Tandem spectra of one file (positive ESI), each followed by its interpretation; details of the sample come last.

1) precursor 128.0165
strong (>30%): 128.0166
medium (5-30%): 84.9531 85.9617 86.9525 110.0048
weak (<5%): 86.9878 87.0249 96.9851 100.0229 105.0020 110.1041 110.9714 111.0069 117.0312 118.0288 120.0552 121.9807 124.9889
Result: Main product ions: 110.0048 C5H4NS+, 86.9878 C3H3OS+. Tentatively Pyrithione, On1ccccc1=S (C5H5NOS, [M+H]+). tR 0.2 min.

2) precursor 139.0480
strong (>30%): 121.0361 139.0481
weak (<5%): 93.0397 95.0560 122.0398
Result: Main product ions: 121.0361 C4H6N2NaO+, 95.0560 C3H8N2Na+. Best ion formula, uncertain: C4H8N2NaO2+. (p = 0.60). tR 0.3 min.

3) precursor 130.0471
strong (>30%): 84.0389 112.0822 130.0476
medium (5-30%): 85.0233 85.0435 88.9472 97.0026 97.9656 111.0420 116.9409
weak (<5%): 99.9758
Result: Best ion formula, uncertain: C3H9NNaO3+. This scan alone may not settle the call. tR 0.3 min.

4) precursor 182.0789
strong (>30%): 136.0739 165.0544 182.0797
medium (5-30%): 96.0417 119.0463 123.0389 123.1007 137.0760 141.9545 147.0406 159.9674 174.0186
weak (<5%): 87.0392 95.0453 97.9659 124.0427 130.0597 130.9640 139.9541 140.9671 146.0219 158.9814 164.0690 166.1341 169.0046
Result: [M+H]+ of C9H11NO3, probably Tyrosine, NC(Cc1ccc(O)cc1)C(=O)O. Likely class: Carboxylic acids and derivatives. This scan alone may not settle the call. (p = 0.86). tR 0.3 min.
Possible structures for C9H11NO3 [M+H]+ (probability): 0.86 Tyrosine, NC(Cc1ccc(O)cc1)C(=O)O | 0.14 other

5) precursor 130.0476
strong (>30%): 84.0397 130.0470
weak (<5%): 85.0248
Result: Composition C3H9NNaO3+; not identified further. This scan alone may not settle the call. tR 0.3 min.

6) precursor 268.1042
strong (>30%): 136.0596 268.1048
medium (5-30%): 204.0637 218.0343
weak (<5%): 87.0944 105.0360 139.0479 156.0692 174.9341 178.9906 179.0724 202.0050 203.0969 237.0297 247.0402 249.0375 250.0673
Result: Likely Adenosine, Nc1ncnc2c1ncn2C1OC(CO)C(O)C1O or a close isomer (C10H13N5O4, [M+H]+). This scan alone may not settle the call. (p = 0.71). tR 0.4 min.
Possible structures for C10H13N5O4 [M+H]+ (probability): 0.44 Adenosine, Nc1ncnc2c1ncn2C1OC(CO)C(O)C1O | 0.56 other

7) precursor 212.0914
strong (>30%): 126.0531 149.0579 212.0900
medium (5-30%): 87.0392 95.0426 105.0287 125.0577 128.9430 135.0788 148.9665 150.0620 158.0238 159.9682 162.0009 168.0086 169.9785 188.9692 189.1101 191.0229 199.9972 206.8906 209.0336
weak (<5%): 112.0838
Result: Peaks explained: 149.0579 C9H9O2+, 135.0788 C9H11O+, 125.0577 C7H9O2+. Best ion formula, uncertain: C10H14NO4+. (p = 0.79). tR 0.5 min.

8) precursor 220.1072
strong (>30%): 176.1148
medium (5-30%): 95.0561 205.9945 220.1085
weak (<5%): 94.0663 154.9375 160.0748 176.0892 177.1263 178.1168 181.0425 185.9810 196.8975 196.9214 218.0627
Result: Best ion formula, uncertain: C11H14N3O2+. This spectrum alone may not be enough to confirm it. tR 0.7 min.

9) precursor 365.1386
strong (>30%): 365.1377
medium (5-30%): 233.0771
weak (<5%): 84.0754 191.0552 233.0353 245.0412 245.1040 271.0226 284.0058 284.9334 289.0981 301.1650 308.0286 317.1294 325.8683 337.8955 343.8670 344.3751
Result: Best ion formula, uncertain: C20H22NaO5+. Another ion of the same compound would help confirm this. tR 1.0 min.

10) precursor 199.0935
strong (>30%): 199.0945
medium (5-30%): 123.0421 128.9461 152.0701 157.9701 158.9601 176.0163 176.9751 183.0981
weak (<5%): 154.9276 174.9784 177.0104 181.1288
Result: Best ion formula, uncertain: C8H16NaO4+. Another ion of the same compound would help confirm this. tR 1.1 min.

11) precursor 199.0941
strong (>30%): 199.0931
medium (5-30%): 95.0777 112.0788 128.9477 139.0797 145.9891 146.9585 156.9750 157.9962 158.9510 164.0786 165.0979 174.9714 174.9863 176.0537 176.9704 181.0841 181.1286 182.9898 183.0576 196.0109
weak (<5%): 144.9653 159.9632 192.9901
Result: Composition C8H16NaO4+; not identified further. Another ion of the same compound would help confirm this. tR 1.1 min.

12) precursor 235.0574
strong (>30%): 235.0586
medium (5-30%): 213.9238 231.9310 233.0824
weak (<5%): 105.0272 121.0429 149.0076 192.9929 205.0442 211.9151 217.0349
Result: Composition C10H12NaO5+; not identified further. Another ion of the same compound would help confirm this. tR 1.3 min.

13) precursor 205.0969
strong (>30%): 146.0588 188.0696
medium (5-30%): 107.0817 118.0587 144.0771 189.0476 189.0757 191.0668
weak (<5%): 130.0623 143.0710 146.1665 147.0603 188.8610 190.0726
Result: Assigned ions: 188.0696 C11H10NO2+, 146.0588 C9H8NO+. [M+H]+ of C11H12N2O2, probably Tryptophan, NC(Cc1c[nH]c2ccccc12)C(=O)O. Likely class: Indoles and derivatives. (p = 0.81). tR 1.3 min.
Possible structures for C11H12N2O2 [M+H]+ (probability): 0.81 Tryptophan, NC(Cc1c[nH]c2ccccc12)C(=O)O | 0.19 other

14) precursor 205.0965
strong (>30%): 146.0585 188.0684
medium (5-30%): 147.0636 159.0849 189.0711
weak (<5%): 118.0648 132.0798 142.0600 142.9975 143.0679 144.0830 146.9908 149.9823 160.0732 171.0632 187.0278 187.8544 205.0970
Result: [M+H]+ of C11H12N2O2, probably Tryptophan, NC(Cc1c[nH]c2ccccc12)C(=O)O. Likely class: Indoles and derivatives. This scan alone may not settle the call. (p = 0.87). tR 1.3 min.
Possible structures for C11H12N2O2 [M+H]+ (probability): 0.87 Tryptophan, NC(Cc1c[nH]c2ccccc12)C(=O)O | 0.13 other

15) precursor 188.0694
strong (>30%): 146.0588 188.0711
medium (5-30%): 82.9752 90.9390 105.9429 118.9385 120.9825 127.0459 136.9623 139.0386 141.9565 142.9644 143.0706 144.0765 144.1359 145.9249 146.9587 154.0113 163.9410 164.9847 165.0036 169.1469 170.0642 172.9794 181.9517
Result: Best ion formula, uncertain: C11H10NO2+. tR 1.4 min.

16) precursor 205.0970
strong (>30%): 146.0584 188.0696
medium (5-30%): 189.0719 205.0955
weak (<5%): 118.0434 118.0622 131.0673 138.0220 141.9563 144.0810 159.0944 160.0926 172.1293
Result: Fragment formulas: 188.0696 C11H10NO2+, 146.0584 C9H8NO+. [M+H]+ of C11H12N2O2, probably Tryptophan, NC(Cc1c[nH]c2ccccc12)C(=O)O. Likely class: Indoles and derivatives. (p = 0.83). tR 1.4 min.
Possible structures for C11H12N2O2 [M+H]+ (probability): 0.83 Tryptophan, NC(Cc1c[nH]c2ccccc12)C(=O)O | 0.17 other

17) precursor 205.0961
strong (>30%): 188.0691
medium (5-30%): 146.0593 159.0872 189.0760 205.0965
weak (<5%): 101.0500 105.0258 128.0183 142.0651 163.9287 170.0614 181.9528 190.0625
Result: Assigned ions: 188.0691 C11H10NO2+, 146.0593 C9H8NO+, 142.0651 C10H8N+. [M+H]+ of C11H12N2O2, probably Tryptophan, NC(Cc1c[nH]c2ccccc12)C(=O)O. Likely class: Indoles and derivatives. (p = 0.77). tR 1.4 min.
Possible structures for C11H12N2O2 [M+H]+ (probability): 0.77 Tryptophan, NC(Cc1c[nH]c2ccccc12)C(=O)O | 0.23 other

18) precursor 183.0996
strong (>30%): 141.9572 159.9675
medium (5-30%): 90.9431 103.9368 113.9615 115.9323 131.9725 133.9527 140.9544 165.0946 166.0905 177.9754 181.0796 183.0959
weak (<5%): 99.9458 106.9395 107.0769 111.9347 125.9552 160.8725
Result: Likely inorganic or metal-containing ion. (p = 0.80). tR 1.4 min.

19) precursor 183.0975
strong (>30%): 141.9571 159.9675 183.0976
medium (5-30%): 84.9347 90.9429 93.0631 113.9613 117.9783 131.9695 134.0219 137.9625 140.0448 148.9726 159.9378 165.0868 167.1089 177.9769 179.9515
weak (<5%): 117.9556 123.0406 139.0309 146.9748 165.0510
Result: Likely inorganic or metal-containing ion. (p = 0.80). tR 1.4 min.

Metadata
Organism: Homo sapiens
Mass spectrometer: maXis
Run details: clinical group: healthy; material: skin
Dataset: DrugMetabolism
Repository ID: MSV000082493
